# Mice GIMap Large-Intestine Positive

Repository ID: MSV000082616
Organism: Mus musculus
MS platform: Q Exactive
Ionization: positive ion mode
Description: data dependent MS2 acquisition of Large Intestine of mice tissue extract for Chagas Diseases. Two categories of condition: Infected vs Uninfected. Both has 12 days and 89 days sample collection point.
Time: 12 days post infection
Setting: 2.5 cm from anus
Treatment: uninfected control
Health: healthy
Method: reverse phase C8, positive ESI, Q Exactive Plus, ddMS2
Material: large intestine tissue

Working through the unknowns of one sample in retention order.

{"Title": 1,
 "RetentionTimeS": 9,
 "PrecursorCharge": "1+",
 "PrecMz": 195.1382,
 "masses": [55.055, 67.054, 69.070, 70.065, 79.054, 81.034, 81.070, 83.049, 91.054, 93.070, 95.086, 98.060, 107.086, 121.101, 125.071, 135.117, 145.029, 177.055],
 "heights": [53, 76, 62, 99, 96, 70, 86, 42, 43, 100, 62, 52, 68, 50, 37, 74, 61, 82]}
Precursor loses C2H4O2 to 135.117. By mass alone: 135.117 C10H15+, 125.071 C6H9N2O+, 121.101 C9H13+, 107.086 C8H11+, 95.086 C7H11+, 93.070 C7H9+, 91.054 C7H7+, 83.049 C5H7O+, 81.070 C6H9+, 81.034 C5H5O+, 79.054 C6H7+, 69.070 C5H9+, 67.054 C5H7+, 55.055 C4H7+. Possible markers: 91.054 (benzyl or tropylium).

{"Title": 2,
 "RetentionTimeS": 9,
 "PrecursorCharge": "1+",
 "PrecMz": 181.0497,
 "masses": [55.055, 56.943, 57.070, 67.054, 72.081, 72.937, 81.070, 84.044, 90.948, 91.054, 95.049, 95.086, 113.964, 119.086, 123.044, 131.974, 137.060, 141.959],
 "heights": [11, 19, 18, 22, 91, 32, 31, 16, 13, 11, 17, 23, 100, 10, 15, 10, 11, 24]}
Ion formula C9H9O4+; adduct and structure open. A better scan would help confirm this. Much of the strong signal is not assigned to this ion.

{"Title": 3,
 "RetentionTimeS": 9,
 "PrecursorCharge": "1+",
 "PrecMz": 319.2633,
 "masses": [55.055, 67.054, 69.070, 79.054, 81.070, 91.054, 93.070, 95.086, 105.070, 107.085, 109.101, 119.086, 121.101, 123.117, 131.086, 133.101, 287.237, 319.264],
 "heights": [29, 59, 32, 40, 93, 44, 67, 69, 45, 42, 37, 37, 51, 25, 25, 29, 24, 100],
 "ann": ["C4H7+", "C5H7+", "C5H9+", "C6H7+", "C6H9+", "C7H7+", "C7H9+", "C7H11+", "C8H9+", "C8H11+", "C8H13+", "C9H11+", "C9H13+", "C9H15+", "C10H11+", "C10H13+", "C20H31O+ (CH4O lost)", "precursor"]}
Tentatively the lipid FA 20:3;O methyl ester (C21H36O3, [M+H-H2O]+). Estimated probability 0.73.
